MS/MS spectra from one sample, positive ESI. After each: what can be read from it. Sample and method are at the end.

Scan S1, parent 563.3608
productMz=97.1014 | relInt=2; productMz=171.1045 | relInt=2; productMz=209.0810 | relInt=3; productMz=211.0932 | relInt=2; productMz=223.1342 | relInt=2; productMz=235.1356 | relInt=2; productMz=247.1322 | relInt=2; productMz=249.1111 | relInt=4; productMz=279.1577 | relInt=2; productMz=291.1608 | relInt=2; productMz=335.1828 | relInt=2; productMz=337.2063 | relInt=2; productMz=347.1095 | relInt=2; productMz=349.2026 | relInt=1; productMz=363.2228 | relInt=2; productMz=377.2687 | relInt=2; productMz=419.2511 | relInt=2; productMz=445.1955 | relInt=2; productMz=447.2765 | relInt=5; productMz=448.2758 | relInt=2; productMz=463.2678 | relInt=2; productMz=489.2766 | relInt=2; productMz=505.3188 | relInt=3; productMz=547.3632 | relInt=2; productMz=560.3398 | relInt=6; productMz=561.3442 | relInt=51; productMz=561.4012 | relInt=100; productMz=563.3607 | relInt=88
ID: Likely formula C30H52O8 ([M+Na]+, ion C30H52NaO8+). It comes off at 7.7 min.

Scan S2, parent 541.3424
productMz=83.0863 | relInt=11 | annotation=C6H11+; productMz=93.0722 | relInt=11; productMz=105.0339 | relInt=10 | annotation=C7H5O+; productMz=109.1026 | relInt=14 | annotation=C8H13+; productMz=121.1035 | relInt=10 | annotation=C9H13+; productMz=125.0963 | relInt=26 | annotation=C8H13O+; productMz=127.0774 | relInt=11 | annotation=C7H11O2+; productMz=133.0875 | relInt=15 | annotation=C6H13O3+; productMz=133.1032 | relInt=14 | annotation=C10H13+; productMz=135.0826 | relInt=11 | annotation=C9H11O+; productMz=149.0616 | relInt=26 | annotation=C9H9O2+; productMz=149.0971 | relInt=11 | annotation=C10H13O+; productMz=151.1138 | relInt=12 | annotation=C10H15O+; productMz=161.0960 | relInt=8 | annotation=C11H13O+; productMz=163.0765 | relInt=16 | annotation=C10H11O2+; productMz=163.1134 | relInt=11 | annotation=C11H15O+; productMz=171.1031 | relInt=30 | annotation=C9H15O3+; productMz=177.0907 | relInt=9 | annotation=C11H13O2+; productMz=193.1226 | relInt=10 | annotation=C12H17O2+; productMz=227.1312 | relInt=20 | annotation=C12H19O4+; productMz=279.1992 | relInt=9 | annotation=C17H27O3+; productMz=333.2068 | relInt=9 | annotation=C20H29O4+; productMz=403.2457 | relInt=10; productMz=451.2246 | relInt=9; productMz=538.3513 | relInt=25; productMz=539.3248 | relInt=68; productMz=539.3626 | relInt=81; productMz=541.3449 | relInt=100 | annotation=precursor
ID: Tentative composition C29H49O9+. Another ion of the same compound would help confirm this. It comes off at 7.6 min.

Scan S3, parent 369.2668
productMz=71.0864 | relInt=17 | annotation=C5H11+; productMz=81.0351 | relInt=12 | annotation=C5H5O+; productMz=81.0714 | relInt=25 | annotation=C6H9+; productMz=91.0539 | relInt=21 | annotation=C7H7+; productMz=93.0701 | relInt=25 | annotation=C7H9+; productMz=95.0492 | relInt=12 | annotation=C6H7O+; productMz=95.0861 | relInt=28 | annotation=C7H11+; productMz=97.1012 | relInt=14 | annotation=C7H13+; productMz=105.0704 | relInt=18 | annotation=C8H9+; productMz=107.0870 | relInt=17 | annotation=C8H11+; productMz=109.0631 | relInt=15; productMz=109.1027 | relInt=18 | annotation=C8H13+; productMz=119.0859 | relInt=19 | annotation=C9H11+; productMz=121.1026 | relInt=14 | annotation=C9H13+; productMz=133.1014 | relInt=21 | annotation=C10H13+; productMz=135.1178 | relInt=29 | annotation=C10H15+; productMz=147.1176 | relInt=23 | annotation=C11H15+; productMz=151.1123 | relInt=100 | annotation=C10H15O+; productMz=161.1346 | relInt=28 | annotation=C12H17+; productMz=163.1134 | relInt=18 | annotation=C11H15O+; productMz=165.1282 | relInt=25 | annotation=C11H17O+; productMz=179.1435 | relInt=31 | annotation=C12H19O+; productMz=221.1556 | relInt=15 | annotation=C14H21O2+; productMz=245.0730 | relInt=12; productMz=249.2216 | relInt=19 | annotation=C17H29O+; productMz=277.2173 | relInt=54 | annotation=C18H29O2+; productMz=278.2240 | relInt=13; productMz=367.2447 | relInt=15
ID: A weak lead: MG 18:3;O, C21H36O5, [M+H]+. This scan alone may not settle the call. It comes off at 6.9 min.

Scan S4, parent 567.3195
productMz=97.1015 | relInt=1 | annotation=C7H13+; productMz=107.0860 | relInt=1 | annotation=C8H11+; productMz=109.1022 | relInt=2 | annotation=C8H13+; productMz=125.0961 | relInt=4; productMz=127.1127 | relInt=2 | annotation=C8H15O+; productMz=135.1174 | relInt=2 | annotation=C10H15+; productMz=147.1177 | relInt=2 | annotation=C11H15+; productMz=153.0937 | relInt=1; productMz=157.0880 | relInt=2 | annotation=C8H13O3+; productMz=171.1018 | relInt=1; productMz=189.1120 | relInt=1 | annotation=C9H17O4+; productMz=197.0791 | relInt=6 | annotation=C8H14NaO4+; productMz=211.0955 | relInt=5; productMz=213.1148 | relInt=3 | annotation=C11H17O4+; productMz=227.1280 | relInt=3; productMz=357.2296 | relInt=4; productMz=365.1446 | relInt=2; productMz=371.2484 | relInt=4 | annotation=C20H35O6+; productMz=379.2122 | relInt=15; productMz=380.2199 | relInt=3; productMz=391.2064 | relInt=1 | annotation=C20H32NaO6+; productMz=393.2276 | relInt=14; productMz=394.2329 | relInt=4; productMz=423.2025 | relInt=8 | annotation=C20H32NaO8+; productMz=424.2024 | relInt=3; productMz=564.3605 | relInt=9; productMz=565.3698 | relInt=26; productMz=567.3181 | relInt=100 | annotation=precursor
ID: Tentative composition C28H48NaO10+. It comes off at 7.4 min.

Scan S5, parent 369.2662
productMz=69.0704 | relInt=11 | annotation=C5H9+; productMz=81.0340 | relInt=22 | annotation=C5H5O+; productMz=81.0706 | relInt=15 | annotation=C6H9+; productMz=91.0553 | relInt=15 | annotation=C7H7+; productMz=93.0712 | relInt=27 | annotation=C7H9+; productMz=95.0495 | relInt=25 | annotation=C6H7O+; productMz=95.0857 | relInt=14 | annotation=C7H11+; productMz=105.0707 | relInt=17 | annotation=C8H9+; productMz=107.0878 | relInt=32 | annotation=C8H11+; productMz=109.0656 | relInt=12 | annotation=C7H9O+; productMz=109.1020 | relInt=21 | annotation=C8H13+; productMz=119.0861 | relInt=20 | annotation=C9H11+; productMz=121.1012 | relInt=13 | annotation=C9H13+; productMz=125.0982 | relInt=19 | annotation=C8H13O+; productMz=131.0868 | relInt=12 | annotation=C10H11+; productMz=133.1021 | relInt=33 | annotation=C10H13+; productMz=135.1174 | relInt=17 | annotation=C10H15+; productMz=147.1177 | relInt=17 | annotation=C11H15+; productMz=151.1122 | relInt=100 | annotation=C10H15O+; productMz=161.1335 | relInt=17 | annotation=C12H17+; productMz=165.1289 | relInt=32 | annotation=C11H17O+; productMz=171.1186 | relInt=9 | annotation=C13H15+; productMz=179.1445 | relInt=17 | annotation=C12H19O+; productMz=231.2135 | relInt=17 | annotation=C17H27+; productMz=249.2224 | relInt=23 | annotation=C17H29O+; productMz=259.2075 | relInt=10 | annotation=C18H27O+; productMz=277.2180 | relInt=55 | annotation=C18H29O2+; productMz=278.2194 | relInt=9
ID: A weak lead: MG 18:3;O, C21H36O5, [M+H]+. This scan alone may not settle the call. It comes off at 7.0 min.

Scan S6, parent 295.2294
productMz=67.0550 | relInt=15 | annotation=C5H7+; productMz=69.0704 | relInt=14 | annotation=C5H9+; productMz=79.0553 | relInt=30 | annotation=C6H7+; productMz=81.0346 | relInt=88 | annotation=C5H5O+; productMz=81.0709 | relInt=55 | annotation=C6H9+; productMz=83.0501 | relInt=17 | annotation=C5H7O+; productMz=91.0554 | relInt=28 | annotation=C7H7+; productMz=93.0707 | relInt=49 | annotation=C7H9+; productMz=95.0503 | relInt=69 | annotation=C6H7O+; productMz=95.0863 | relInt=32 | annotation=C7H11+; productMz=105.0709 | relInt=52 | annotation=C8H9+; productMz=107.0863 | relInt=41 | annotation=C8H11+; productMz=109.0663 | relInt=27 | annotation=C7H9O+; productMz=109.1019 | relInt=32 | annotation=C8H13+; productMz=117.0715 | relInt=11 | annotation=C9H9+; productMz=119.0867 | relInt=31 | annotation=C9H11+; productMz=121.1029 | relInt=24 | annotation=C9H13+; productMz=125.0970 | relInt=16 | annotation=C8H13O+; productMz=133.1022 | relInt=40 | annotation=C10H13+; productMz=135.1189 | relInt=17 | annotation=C10H15+; productMz=145.1031 | relInt=13 | annotation=C11H13+; productMz=147.1180 | relInt=28 | annotation=C11H15+; productMz=151.1126 | relInt=100 | annotation=C10H15O+; productMz=161.1335 | relInt=18 | annotation=C12H17+; productMz=165.1285 | relInt=67 | annotation=C11H17O+; productMz=179.1451 | relInt=13 | annotation=C12H19O+; productMz=249.2228 | relInt=13 | annotation=C17H29O+; productMz=277.2185 | relInt=27 | annotation=C18H29O2+
ID: A weak lead: FA 18:3;O, C18H30O3, [M+H]+. This scan alone may not settle the call. It comes off at 7.4 min.

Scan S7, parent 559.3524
productMz=97.1016 | relInt=15 | annotation=C7H13+; productMz=107.0860 | relInt=7 | annotation=C8H11+; productMz=109.1027 | relInt=4; productMz=125.0970 | relInt=46 | annotation=C8H13O+; productMz=126.1007 | relInt=5; productMz=127.1131 | relInt=13 | annotation=C8H15O+; productMz=135.0806 | relInt=4 | annotation=C9H11O+; productMz=143.1079 | relInt=5 | annotation=C8H15O2+; productMz=153.0923 | relInt=11 | annotation=C9H13O2+; productMz=171.1029 | relInt=50 | annotation=C9H15O3+; productMz=172.1075 | relInt=5; productMz=189.1138 | relInt=31 | annotation=C9H17O4+; productMz=190.1172 | relInt=3; productMz=201.1497 | relInt=4 | annotation=C11H21O3+; productMz=227.1301 | relInt=100 | annotation=C12H19O4+; productMz=228.1326 | relInt=12; productMz=245.1406 | relInt=10 | annotation=C12H21O5+; productMz=353.2341 | relInt=3; productMz=371.2456 | relInt=49 | annotation=C20H35O6+; productMz=372.2504 | relInt=12; productMz=397.2257 | relInt=35 | annotation=C21H33O7+; productMz=398.2299 | relInt=9; productMz=415.2371 | relInt=29 | annotation=C21H35O8+; productMz=416.2416 | relInt=6; productMz=541.3400 | relInt=15 | annotation=C29H49O9+; productMz=542.3459 | relInt=4; productMz=556.3348 | relInt=5; productMz=557.3181 | relInt=9
ID: Tentative composition C29H51O10+. It comes off at 7.6 min.

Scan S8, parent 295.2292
productMz=79.0557 | relInt=19 | annotation=C6H7+; productMz=81.0349 | relInt=9 | annotation=C5H5O+; productMz=81.0710 | relInt=22 | annotation=C6H9+; productMz=83.0498 | relInt=11 | annotation=C5H7O+; productMz=91.0552 | relInt=22 | annotation=C7H7+; productMz=93.0708 | relInt=29 | annotation=C7H9+; productMz=95.0502 | relInt=19 | annotation=C6H7O+; productMz=95.0869 | relInt=24 | annotation=C7H11+; productMz=105.0708 | relInt=32 | annotation=C8H9+; productMz=107.0865 | relInt=16 | annotation=C8H11+; productMz=109.1024 | relInt=20 | annotation=C8H13+; productMz=115.0559 | relInt=6 | annotation=C9H7+; productMz=119.0863 | relInt=21 | annotation=C9H11+; productMz=121.1025 | relInt=15 | annotation=C9H13+; productMz=123.0828 | relInt=13 | annotation=C8H11O+; productMz=131.0874 | relInt=6 | annotation=C10H11+; productMz=133.1013 | relInt=17 | annotation=C10H13+; productMz=135.1164 | relInt=21 | annotation=C10H15+; productMz=137.0968 | relInt=15 | annotation=C9H13O+; productMz=145.1022 | relInt=19 | annotation=C11H13+; productMz=149.0965 | relInt=6 | annotation=C10H13O+; productMz=151.1125 | relInt=100 | annotation=C10H15O+; productMz=153.1288 | relInt=10 | annotation=C10H17O+; productMz=161.1329 | relInt=10 | annotation=C12H17+; productMz=163.1114 | relInt=15 | annotation=C11H15O+; productMz=179.1441 | relInt=41 | annotation=C12H19O+; productMz=227.0607 | relInt=8; productMz=277.2168 | relInt=18 | annotation=C18H29O2+
ID: A weak lead: FA 18:3;O, C18H30O3, [M+H]+. This scan alone may not settle the call. It comes off at 7.3 min.

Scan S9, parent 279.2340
productMz=67.0549 | relInt=21 | annotation=C5H7+; productMz=79.0545 | relInt=26 | annotation=C6H7+; productMz=81.0708 | relInt=97 | annotation=C6H9+; productMz=82.0739 | relInt=9; productMz=91.0549 | relInt=12 | annotation=C7H7+; productMz=93.0705 | relInt=26 | annotation=C7H9+; productMz=95.0868 | relInt=100 | annotation=C7H11+; productMz=96.0906 | relInt=6; productMz=105.0694 | relInt=10 | annotation=C8H9+; productMz=107.0857 | relInt=23 | annotation=C8H11+; productMz=108.0912 | relInt=7; productMz=109.1013 | relInt=37 | annotation=C8H13+; productMz=119.0867 | relInt=13 | annotation=C9H11+; productMz=121.1032 | relInt=16 | annotation=C9H13+; productMz=123.0808 | relInt=6 | annotation=C8H11O+; productMz=123.1173 | relInt=5 | annotation=C9H15+; productMz=131.0861 | relInt=14 | annotation=C10H11+; productMz=133.1008 | relInt=7 | annotation=C10H13+; productMz=135.1183 | relInt=21 | annotation=C10H15+; productMz=137.1318 | relInt=9 | annotation=C10H17+; productMz=145.1016 | relInt=7 | annotation=C11H13+; productMz=147.1184 | relInt=8 | annotation=C11H15+; productMz=149.1318 | relInt=11 | annotation=C11H17+; productMz=151.1496 | relInt=5 | annotation=C11H19+; productMz=159.1175 | relInt=14; productMz=167.0874 | relInt=6; productMz=173.1331 | relInt=9; productMz=187.1520 | relInt=5
ID: Likely the lipid FA 18:3 (C18H30O2, [M+H]+). It comes off at 7.1 min.

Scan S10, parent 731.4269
productMz=111.0805 | relInt=11 | annotation=C7H11O+; productMz=125.0972 | relInt=31 | annotation=C8H13O+; productMz=153.0926 | relInt=15 | annotation=C9H13O2+; productMz=157.0873 | relInt=25 | annotation=C8H13O3+; productMz=167.1080 | relInt=12 | annotation=C10H15O2+; productMz=171.1027 | relInt=59 | annotation=C9H15O3+; productMz=189.1140 | relInt=39 | annotation=C9H17O4+; productMz=213.1138 | relInt=38 | annotation=C11H17O4+; productMz=227.1291 | relInt=100 | annotation=C12H19O4+; productMz=228.1296 | relInt=14; productMz=245.1399 | relInt=29 | annotation=C12H21O5+; productMz=291.1995 | relInt=12 | annotation=C18H27O3+; productMz=355.2187 | relInt=12; productMz=369.2282 | relInt=27 | annotation=C20H33O6+; productMz=383.2082 | relInt=29 | annotation=C20H31O7+; productMz=384.2123 | relInt=14; productMz=387.2427 | relInt=17 | annotation=C20H35O7+; productMz=397.2226 | relInt=24 | annotation=C21H33O7+; productMz=401.2168 | relInt=38; productMz=415.2347 | relInt=12 | annotation=C21H35O8+; productMz=525.3113 | relInt=30 | annotation=C28H45O9+; productMz=539.3275 | relInt=15 | annotation=C29H47O9+; productMz=543.3226 | relInt=19 | annotation=C28H47O10+; productMz=557.3415 | relInt=18; productMz=695.4050 | relInt=12 | annotation=C37H59O12+; productMz=713.4064 | relInt=14 | annotation=C37H61O13+; productMz=728.4298 | relInt=32; productMz=729.4144 | relInt=58
ID: Tentative composition C37H63O14+. It comes off at 7.1 min.

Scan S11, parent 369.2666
productMz=67.0542 | relInt=10 | annotation=C5H7+; productMz=79.0551 | relInt=14 | annotation=C6H7+; productMz=81.0344 | relInt=23 | annotation=C5H5O+; productMz=81.0698 | relInt=18 | annotation=C6H9+; productMz=91.0550 | relInt=16 | annotation=C7H7+; productMz=93.0707 | relInt=23 | annotation=C7H9+; productMz=95.0496 | relInt=25 | annotation=C6H7O+; productMz=95.0862 | relInt=15 | annotation=C7H11+; productMz=105.0705 | relInt=23 | annotation=C8H9+; productMz=107.0864 | relInt=21 | annotation=C8H11+; productMz=109.0663 | relInt=12 | annotation=C7H9O+; productMz=109.1017 | relInt=21 | annotation=C8H13+; productMz=119.0863 | relInt=15 | annotation=C9H11+; productMz=121.1020 | relInt=11 | annotation=C9H13+; productMz=125.0971 | relInt=13 | annotation=C8H13O+; productMz=133.1019 | relInt=28 | annotation=C10H13+; productMz=135.1173 | relInt=10 | annotation=C10H15+; productMz=147.1182 | relInt=23 | annotation=C11H15+; productMz=151.1127 | relInt=100 | annotation=C10H15O+; productMz=152.1173 | relInt=12; productMz=161.1338 | relInt=24 | annotation=C12H17+; productMz=165.1285 | relInt=38 | annotation=C11H17O+; productMz=175.1485 | relInt=10 | annotation=C13H19+; productMz=179.1439 | relInt=14 | annotation=C12H19O+; productMz=231.2116 | relInt=16 | annotation=C17H27+; productMz=249.2234 | relInt=14 | annotation=C17H29O+; productMz=277.2186 | relInt=68 | annotation=C18H29O2+; productMz=278.2210 | relInt=11
ID: Likely the lipid MG 18:3;O (C21H36O5, [M+H]+). It comes off at 7.0 min.

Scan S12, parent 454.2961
productMz=81.0700 | relInt=2; productMz=85.1012 | relInt=2; productMz=95.0857 | relInt=4; productMz=97.1001 | relInt=1; productMz=98.9855 | relInt=1; productMz=109.1023 | relInt=2; productMz=125.0960 | relInt=1; productMz=135.1185 | relInt=1; productMz=151.1127 | relInt=1; productMz=155.0117 | relInt=5; productMz=173.0226 | relInt=2; productMz=216.0677 | relInt=2; productMz=239.2396 | relInt=2; productMz=257.2525 | relInt=1; productMz=282.2820 | relInt=14 | annotation=C18H36NO+; productMz=283.2847 | relInt=3; productMz=313.2761 | relInt=100 | annotation=C19H37O3+; productMz=314.2796 | relInt=21; productMz=315.2813 | relInt=2; productMz=335.2239 | relInt=1; productMz=351.1855 | relInt=2; productMz=369.1993 | relInt=1; productMz=451.3010 | relInt=5; productMz=452.3073 | relInt=2
ID: Likely the lipid LPE 16:0 (C21H44NO7P, [M+H]+). It comes off at 7.0 min.

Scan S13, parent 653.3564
productMz=97.1017 | relInt=1; productMz=107.0865 | relInt=1 | annotation=C8H11+; productMz=109.1009 | relInt=1; productMz=125.0984 | relInt=2 | annotation=C8H13O+; productMz=135.0835 | relInt=1; productMz=149.0964 | relInt=1 | annotation=C10H13O+; productMz=153.0927 | relInt=1 | annotation=C9H13O2+; productMz=155.1074 | relInt=1 | annotation=C9H15O2+; productMz=161.0972 | relInt=1 | annotation=C11H13O+; productMz=171.1013 | relInt=2; productMz=181.1243 | relInt=1 | annotation=C11H17O2+; productMz=211.0956 | relInt=5; productMz=227.1300 | relInt=4 | annotation=C12H19O4+; productMz=239.1270 | relInt=6; productMz=273.1840 | relInt=1; productMz=415.2327 | relInt=1; productMz=437.2191 | relInt=10; productMz=438.2173 | relInt=2; productMz=443.2685 | relInt=2; productMz=451.2457 | relInt=1; productMz=465.2485 | relInt=21; productMz=465.3080 | relInt=1 | annotation=C23H45O9+; productMz=466.2516 | relInt=4; productMz=467.2565 | relInt=1; productMz=609.3302 | relInt=1; productMz=650.3909 | relInt=5; productMz=651.3791 | relInt=11; productMz=653.3558 | relInt=100 | annotation=precursor
ID: Tentative composition C32H54NaO12+. It comes off at 7.2 min.

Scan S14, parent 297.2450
productMz=67.0555 | relInt=13 | annotation=C5H7+; productMz=71.0854 | relInt=8 | annotation=C5H11+; productMz=79.0563 | relInt=8 | annotation=C6H7+; productMz=81.0709 | relInt=24 | annotation=C6H9+; productMz=83.0861 | relInt=4 | annotation=C6H11+; productMz=91.0550 | relInt=12 | annotation=C7H7+; productMz=93.0708 | relInt=12 | annotation=C7H9+; productMz=95.0866 | relInt=40 | annotation=C7H11+; productMz=97.1016 | relInt=5 | annotation=C7H13+; productMz=105.0699 | relInt=7 | annotation=C8H9+; productMz=107.0854 | relInt=13 | annotation=C8H11+; productMz=109.1021 | relInt=20 | annotation=C8H13+; productMz=113.0612 | relInt=6 | annotation=C6H9O2+; productMz=119.0853 | relInt=5 | annotation=C9H11+; productMz=121.1019 | relInt=10 | annotation=C9H13+; productMz=123.1188 | relInt=8 | annotation=C9H15+; productMz=135.1182 | relInt=15 | annotation=C10H15+; productMz=139.1124 | relInt=5 | annotation=C9H15O+; productMz=149.0957 | relInt=4 | annotation=C10H13O+; productMz=151.1496 | relInt=5 | annotation=C11H19+; productMz=163.1498 | relInt=5 | annotation=C12H19+; productMz=169.1243 | relInt=15 | annotation=C10H17O2+; productMz=169.1607 | relInt=32 | annotation=C11H21O+; productMz=183.1395 | relInt=100 | annotation=C11H19O2+; productMz=184.1439 | relInt=10; productMz=245.0732 | relInt=6; productMz=251.2395 | relInt=14 | annotation=C17H31O+; productMz=279.2328 | relInt=6 | annotation=C18H31O2+
ID: Likely formula C18H32O3 ([M+H]+, ion C18H33O3+). It comes off at 7.6 min.

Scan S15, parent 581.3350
productMz=97.1018 | relInt=1; productMz=107.0852 | relInt=1; productMz=109.1021 | relInt=1; productMz=125.0973 | relInt=4 | annotation=C8H13O+; productMz=127.1127 | relInt=2 | annotation=C8H15O+; productMz=153.0929 | relInt=1; productMz=171.1022 | relInt=4 | annotation=C9H15O3+; productMz=172.1059 | relInt=1; productMz=189.1146 | relInt=2 | annotation=C9H17O4+; productMz=193.0840 | relInt=1; productMz=211.0963 | relInt=14; productMz=212.0990 | relInt=1; productMz=227.1298 | relInt=6 | annotation=C12H19O4+; productMz=228.1351 | relInt=1; productMz=249.1120 | relInt=1; productMz=371.2466 | relInt=6 | annotation=C20H35O6+; productMz=372.2493 | relInt=2; productMz=381.1866 | relInt=1; productMz=391.2123 | relInt=1 | annotation=C20H32NaO6+; productMz=393.2289 | relInt=27; productMz=394.2327 | relInt=6; productMz=395.2340 | relInt=1; productMz=437.2186 | relInt=12 | annotation=C21H34NaO8+; productMz=438.2213 | relInt=3; productMz=578.3505 | relInt=2; productMz=579.3195 | relInt=8; productMz=579.3491 | relInt=7; productMz=581.3347 | relInt=100 | annotation=precursor
ID: Tentative composition C29H50NaO10+. It comes off at 7.6 min.

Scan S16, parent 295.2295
productMz=67.0545 | relInt=19 | annotation=C5H7+; productMz=79.0552 | relInt=43 | annotation=C6H7+; productMz=81.0346 | relInt=100 | annotation=C5H5O+; productMz=81.0708 | relInt=71 | annotation=C6H9+; productMz=83.0496 | relInt=17 | annotation=C5H7O+; productMz=91.0551 | relInt=35 | annotation=C7H7+; productMz=93.0710 | relInt=49 | annotation=C7H9+; productMz=95.0501 | relInt=71 | annotation=C6H7O+; productMz=95.0858 | relInt=35 | annotation=C7H11+; productMz=105.0706 | relInt=46 | annotation=C8H9+; productMz=107.0864 | relInt=45 | annotation=C8H11+; productMz=109.0658 | relInt=25 | annotation=C7H9O+; productMz=109.1019 | relInt=28 | annotation=C8H13+; productMz=119.0856 | relInt=47 | annotation=C9H11+; productMz=121.1019 | relInt=15 | annotation=C9H13+; productMz=123.1182 | relInt=15 | annotation=C9H15+; productMz=125.0973 | relInt=20 | annotation=C8H13O+; productMz=131.0872 | relInt=16 | annotation=C10H11+; productMz=133.1018 | relInt=45 | annotation=C10H13+; productMz=135.1169 | relInt=15 | annotation=C10H15+; productMz=145.1027 | relInt=16 | annotation=C11H13+; productMz=147.1179 | relInt=34 | annotation=C11H15+; productMz=151.1129 | relInt=99 | annotation=C10H15O+; productMz=161.1336 | relInt=27 | annotation=C12H17+; productMz=165.1283 | relInt=84 | annotation=C11H17O+; productMz=179.1453 | relInt=22 | annotation=C12H19O+; productMz=249.2239 | relInt=20 | annotation=C17H29O+; productMz=277.2188 | relInt=41 | annotation=C18H29O2+
ID: A weak lead: FA 18:3;O, C18H30O3, [M+H]+. This scan alone may not settle the call. It comes off at 7.4 min.

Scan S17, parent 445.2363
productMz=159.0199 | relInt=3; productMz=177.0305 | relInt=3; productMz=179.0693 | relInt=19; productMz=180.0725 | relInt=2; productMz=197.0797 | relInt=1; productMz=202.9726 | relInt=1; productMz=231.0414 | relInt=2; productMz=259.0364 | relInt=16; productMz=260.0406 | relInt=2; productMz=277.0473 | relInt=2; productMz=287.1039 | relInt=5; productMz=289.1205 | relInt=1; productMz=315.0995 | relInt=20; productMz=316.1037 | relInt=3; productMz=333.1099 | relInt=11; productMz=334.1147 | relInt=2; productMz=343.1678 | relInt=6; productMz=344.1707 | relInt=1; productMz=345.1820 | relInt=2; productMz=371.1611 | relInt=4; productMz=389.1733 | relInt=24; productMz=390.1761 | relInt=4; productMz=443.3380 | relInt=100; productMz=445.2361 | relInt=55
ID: Tentative composition C20H39NaO7P+. This scan alone may not settle the call. It comes off at 8.0 min.

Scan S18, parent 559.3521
productMz=97.1030 | relInt=21 | annotation=C7H13+; productMz=109.1010 | relInt=12 | annotation=C8H13+; productMz=125.0971 | relInt=53 | annotation=C8H13O+; productMz=127.1119 | relInt=23 | annotation=C8H15O+; productMz=149.0947 | relInt=10; productMz=151.0764 | relInt=13 | annotation=C9H11O2+; productMz=153.0924 | relInt=13 | annotation=C9H13O2+; productMz=157.0884 | relInt=16; productMz=163.0748 | relInt=14 | annotation=C10H11O2+; productMz=171.1039 | relInt=52 | annotation=C9H15O3+; productMz=172.1064 | relInt=16; productMz=189.1134 | relInt=39 | annotation=C9H17O4+; productMz=227.1303 | relInt=100 | annotation=C12H19O4+; productMz=245.1422 | relInt=26 | annotation=C12H21O5+; productMz=345.2109 | relInt=12; productMz=363.2151 | relInt=18; productMz=371.2484 | relInt=63 | annotation=C20H35O6+; productMz=372.2509 | relInt=14; productMz=377.2294 | relInt=11; productMz=397.2278 | relInt=40 | annotation=C21H33O7+; productMz=398.2262 | relInt=12; productMz=415.2361 | relInt=24 | annotation=C21H35O8+; productMz=445.2607 | relInt=12 | annotation=C26H37O6+; productMz=541.3386 | relInt=23 | annotation=C29H49O9+; productMz=556.3310 | relInt=32; productMz=556.6675 | relInt=19; productMz=557.3126 | relInt=50; productMz=557.3445 | relInt=49
ID: Tentative composition C29H51O10+. It comes off at 7.6 min.

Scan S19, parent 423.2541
productMz=106.9904 | relInt=1; productMz=134.9851 | relInt=20 | annotation=C3H4O4P+; productMz=152.9959 | relInt=27 | annotation=C3H6O5P+; productMz=162.9802 | relInt=36 | annotation=C4H4O5P+; productMz=163.9843 | relInt=2; productMz=180.9909 | relInt=100 | annotation=C4H6O6P+; productMz=181.9940 | relInt=4; productMz=182.9958 | relInt=1; productMz=199.0009 | relInt=9 | annotation=C4H8O7P+; productMz=237.0540 | relInt=4 | annotation=C8H14O6P+; productMz=255.0632 | relInt=1; productMz=311.1295 | relInt=1
ID: [M+H]+ of C20H39O7P; best candidate, uncertain: dibutyl 2-dibutoxyphosphorylbutanedioate, CCCCOC(=O)CC(C(=O)OCCCC)P(=O)(OCCCC)OCCCC. This scan alone may not settle the call. It comes off at 8.1 min.
Chance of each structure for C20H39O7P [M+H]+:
  dibutyl 2-dibutoxyphosphorylbutanedioate, CCCCOC(=O)CC(C(=O)OCCCC)P(=O)(OCCCC)OCCCC, p=0.55
  none of these, p=0.45

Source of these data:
Species: Homo sapiens
MS platform: maXis
Preparation in this study: C18 reversed-phase UPLC coupled to a Bruker Daltonics maXis Impact QTOF mass spectrometer for untargeted metabolomics.
Method: C18 RP-UPLC, Bruker maXis Impact
Data set: ONR Fecal match - ONR Plasma match
MassIVE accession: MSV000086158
